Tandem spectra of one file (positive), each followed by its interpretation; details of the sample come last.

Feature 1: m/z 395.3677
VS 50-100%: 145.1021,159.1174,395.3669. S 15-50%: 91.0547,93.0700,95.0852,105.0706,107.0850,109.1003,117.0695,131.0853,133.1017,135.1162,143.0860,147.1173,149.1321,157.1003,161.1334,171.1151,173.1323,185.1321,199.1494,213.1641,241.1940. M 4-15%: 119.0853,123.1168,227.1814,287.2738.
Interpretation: C29H47+; most likely C29H50O2 as [M+H-2H2O]+. No structure assigned. Likely class: Steroids and steroid derivatives. A better scan would help confirm this. RT = 8.4 min.
Structure candidates for C29H50O2 [M+H-2H2O]+, most likely first: Ikshusterol, CCC(CCC(C)C1CCC2C3C(O)C=C4CC(O)CCC4(C)C3CCC12C)C(C)C: 0.15; CC(C)C(C)CCC(C)C1(C)CCC2C3C(O)C=C4CC(O)CCC4(C)C3CCC21C: 0.03; not listed: 0.82

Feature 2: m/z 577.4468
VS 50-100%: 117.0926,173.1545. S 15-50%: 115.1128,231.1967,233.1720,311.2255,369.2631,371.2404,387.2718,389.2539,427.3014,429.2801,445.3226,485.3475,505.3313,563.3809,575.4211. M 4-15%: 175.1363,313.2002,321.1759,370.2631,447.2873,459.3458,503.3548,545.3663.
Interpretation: Best ion formula, uncertain: C35H61O6+. A better scan would help confirm this. Much of the strong signal is not assigned to this ion. RT = 8.4 min

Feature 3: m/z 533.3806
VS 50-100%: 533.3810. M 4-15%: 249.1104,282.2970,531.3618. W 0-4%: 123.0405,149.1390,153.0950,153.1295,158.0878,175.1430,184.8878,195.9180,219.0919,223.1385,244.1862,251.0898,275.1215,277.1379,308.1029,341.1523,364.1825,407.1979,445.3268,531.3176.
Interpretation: The ion is C30H54NaO6+. Another ion of the same compound would help confirm this. RT = 8.4 min

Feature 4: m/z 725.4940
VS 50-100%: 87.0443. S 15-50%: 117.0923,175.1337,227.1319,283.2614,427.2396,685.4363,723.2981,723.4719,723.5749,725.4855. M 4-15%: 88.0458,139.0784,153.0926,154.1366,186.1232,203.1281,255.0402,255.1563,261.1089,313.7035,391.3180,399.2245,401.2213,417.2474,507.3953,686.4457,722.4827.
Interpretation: Small ions: 87.0443 C4H7O2+. RT = 8.4 min

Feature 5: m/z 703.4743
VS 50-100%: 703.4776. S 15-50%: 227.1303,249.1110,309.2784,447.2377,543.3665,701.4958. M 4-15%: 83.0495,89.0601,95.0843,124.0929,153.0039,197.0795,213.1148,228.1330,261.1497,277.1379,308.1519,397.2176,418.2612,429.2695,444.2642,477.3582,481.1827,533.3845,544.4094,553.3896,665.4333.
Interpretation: Small ions: 89.0601 C4H9O2+, 83.0495 C5H7O+. RT = 8.4 min

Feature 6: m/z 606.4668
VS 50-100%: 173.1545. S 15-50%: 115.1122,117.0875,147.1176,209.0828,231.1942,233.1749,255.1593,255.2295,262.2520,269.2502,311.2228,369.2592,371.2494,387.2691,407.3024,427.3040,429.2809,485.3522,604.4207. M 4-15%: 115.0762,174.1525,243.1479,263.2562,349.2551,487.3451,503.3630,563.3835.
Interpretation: Small ions: 173.1545 C10H21O2+, 147.1176 C11H15+, 115.1122 C7H15O+. RT = 8.5 min

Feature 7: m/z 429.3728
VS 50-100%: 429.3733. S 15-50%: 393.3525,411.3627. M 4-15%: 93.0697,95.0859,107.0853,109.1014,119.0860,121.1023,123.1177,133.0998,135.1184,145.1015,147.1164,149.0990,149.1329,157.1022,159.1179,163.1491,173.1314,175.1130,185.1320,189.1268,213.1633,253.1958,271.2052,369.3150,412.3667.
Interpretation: Neutral losses: H2O to 411.3627, 2 H2O to 393.3525. C29H49O2+; most likely C29H48O2 as [M+H]+. No structure assigned. Likely class: Steroids and steroid derivatives. RT = 8.5 min.
Structure candidates for C29H48O2 [M+H]+, most likely first: CCC(CCC(C)C1CCC2C3C(=O)C=C4CC(O)CCC4(C)C3CCC12C)C(C)C: 0.24; 6alpha-hydroxystigmast-4-en-3-one, CCC(CCC(C)C1CCC2C3CC(O)C4=CC(=O)CCC4(C)C3CCC12C)C(C)C: 0.10; CCC(CCC(C)C1CCC2C3C(C=O)=C4CC(O)CCC4(C)C3CCC12C)C(C)C: 0.05; not listed: 0.61

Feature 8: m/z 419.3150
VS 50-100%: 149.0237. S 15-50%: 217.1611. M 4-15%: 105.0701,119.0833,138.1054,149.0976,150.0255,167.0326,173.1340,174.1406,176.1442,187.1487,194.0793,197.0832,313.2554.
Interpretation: C26H43O4+; most likely C26H42O4 as [M+H]+. No structure assigned. Likely class: Benzene and substituted derivatives. A better scan would help confirm this. RT = 8.6 min

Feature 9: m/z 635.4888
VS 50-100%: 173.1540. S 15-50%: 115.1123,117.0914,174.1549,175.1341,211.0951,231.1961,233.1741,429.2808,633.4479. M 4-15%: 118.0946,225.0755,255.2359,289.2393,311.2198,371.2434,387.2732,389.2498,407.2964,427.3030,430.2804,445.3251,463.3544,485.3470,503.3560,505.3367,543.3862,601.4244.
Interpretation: Best ion formula, uncertain: C38H67O7+. A better scan would help confirm this. RT = 8.7 min

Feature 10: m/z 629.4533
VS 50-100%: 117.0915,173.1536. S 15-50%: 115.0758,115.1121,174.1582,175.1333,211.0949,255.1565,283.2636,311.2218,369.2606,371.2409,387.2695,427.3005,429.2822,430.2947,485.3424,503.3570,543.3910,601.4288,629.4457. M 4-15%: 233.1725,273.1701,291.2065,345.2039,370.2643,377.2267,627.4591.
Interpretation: Small ions: 117.0915 C6H13O2+, 115.1121 C7H15O+, 115.0758 C6H11O2+. RT = 8.7 min

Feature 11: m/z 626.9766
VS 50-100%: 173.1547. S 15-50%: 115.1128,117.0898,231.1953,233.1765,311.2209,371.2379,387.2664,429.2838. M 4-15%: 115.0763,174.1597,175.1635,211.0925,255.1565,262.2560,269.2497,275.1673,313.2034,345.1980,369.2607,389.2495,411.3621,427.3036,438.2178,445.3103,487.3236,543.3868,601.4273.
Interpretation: Small ions: 173.1547 C10H21O2+, 115.1128 C7H15O+, 115.0763 C6H11O2+. RT = 8.7 min

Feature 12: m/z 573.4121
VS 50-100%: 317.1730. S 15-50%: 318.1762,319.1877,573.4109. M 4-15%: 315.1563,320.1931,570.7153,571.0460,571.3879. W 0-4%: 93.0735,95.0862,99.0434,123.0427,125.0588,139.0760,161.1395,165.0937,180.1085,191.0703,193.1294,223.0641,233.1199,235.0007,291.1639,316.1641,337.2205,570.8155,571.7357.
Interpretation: Fragment formulas: 319.1877 C17H28NaO4+, 317.1730 C17H26NaO4+, 315.1563 C17H24NaO4+. C33H58NaO6+; most likely C33H58O6 as [M+Na]+. No structure assigned. RT = 8.7 min

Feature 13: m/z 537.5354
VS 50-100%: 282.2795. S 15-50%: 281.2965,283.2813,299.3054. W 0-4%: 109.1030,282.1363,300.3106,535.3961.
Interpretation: Tentatively N-[2-(hexadecanoylamino)ethyl]hexadecanamide, CCCCCCCCCCCCCCCC(=O)NCCNC(=O)CCCCCCCCCCCCCCC or a related isomer (C34H68N2O2, [M+H]+). Likely class: Fatty Acyls. RT = 8.7 min.
Structure candidates for C34H68N2O2 [M+H]+, most likely first: N-[2-(hexadecanoylamino)ethyl]hexadecanamide, CCCCCCCCCCCCCCCC(=O)NCCNC(=O)CCCCCCCCCCCCCCC: 0.66; not listed: 0.34

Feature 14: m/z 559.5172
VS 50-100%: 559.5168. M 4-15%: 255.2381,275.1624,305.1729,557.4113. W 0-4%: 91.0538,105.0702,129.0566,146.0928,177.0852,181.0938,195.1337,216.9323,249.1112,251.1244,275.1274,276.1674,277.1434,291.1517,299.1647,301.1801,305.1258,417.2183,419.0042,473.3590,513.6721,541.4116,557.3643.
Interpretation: The ion is C34H68N2NaO2+. Another ion of the same compound would help confirm this. RT = 8.7 min

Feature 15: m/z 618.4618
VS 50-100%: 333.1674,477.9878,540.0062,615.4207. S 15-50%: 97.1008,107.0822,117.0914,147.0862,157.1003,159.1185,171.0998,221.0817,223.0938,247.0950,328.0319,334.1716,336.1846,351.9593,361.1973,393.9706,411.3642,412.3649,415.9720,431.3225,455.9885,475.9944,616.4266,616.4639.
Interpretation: Small ions: 117.0914 C6H13O2+, 97.1008 C7H13+. RT = 8.7 min

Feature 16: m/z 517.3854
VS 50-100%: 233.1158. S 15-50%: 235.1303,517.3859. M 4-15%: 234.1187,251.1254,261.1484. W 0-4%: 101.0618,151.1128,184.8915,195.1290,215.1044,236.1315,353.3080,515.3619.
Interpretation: C30H54NaO5+; most likely C30H54O5 as [M+Na]+. No structure assigned. RT = 8.7 min

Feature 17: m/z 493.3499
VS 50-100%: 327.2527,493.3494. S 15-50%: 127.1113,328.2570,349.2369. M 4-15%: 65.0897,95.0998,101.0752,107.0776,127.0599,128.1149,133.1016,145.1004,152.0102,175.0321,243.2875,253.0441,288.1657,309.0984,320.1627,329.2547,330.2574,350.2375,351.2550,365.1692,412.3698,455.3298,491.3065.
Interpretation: Best ion formula, uncertain: C27H50NaO6+. RT = 8.7 min

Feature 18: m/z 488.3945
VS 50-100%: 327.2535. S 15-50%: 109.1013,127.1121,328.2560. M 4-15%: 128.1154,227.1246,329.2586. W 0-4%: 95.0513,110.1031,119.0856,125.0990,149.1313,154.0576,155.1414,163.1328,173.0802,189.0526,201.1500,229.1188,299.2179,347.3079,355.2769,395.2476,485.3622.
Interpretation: Best ion formula, uncertain: C27H54NO6+. RT = 8.8 min

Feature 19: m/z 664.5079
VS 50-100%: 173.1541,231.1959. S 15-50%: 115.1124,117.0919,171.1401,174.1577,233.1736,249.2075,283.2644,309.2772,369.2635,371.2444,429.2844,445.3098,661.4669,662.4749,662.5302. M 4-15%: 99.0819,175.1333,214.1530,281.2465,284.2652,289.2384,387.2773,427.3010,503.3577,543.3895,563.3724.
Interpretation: Small ions: 173.1541 C10H21O2+, 117.0919 C6H13O2+, 115.1124 C7H15O+. RT = 8.8 min

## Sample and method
Organism or sample type: Homo sapiens
Mass spectrometer: maXis
Preparation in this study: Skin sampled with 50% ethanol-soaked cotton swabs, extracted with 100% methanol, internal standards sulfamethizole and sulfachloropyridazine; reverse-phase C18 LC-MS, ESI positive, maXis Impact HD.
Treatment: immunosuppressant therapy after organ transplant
Material: hand skin swab
Time: lab visit
Method: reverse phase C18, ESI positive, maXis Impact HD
Clinical group: transplant recipients, chronic illness
Extract: methanol 100%
Side: Left
Title: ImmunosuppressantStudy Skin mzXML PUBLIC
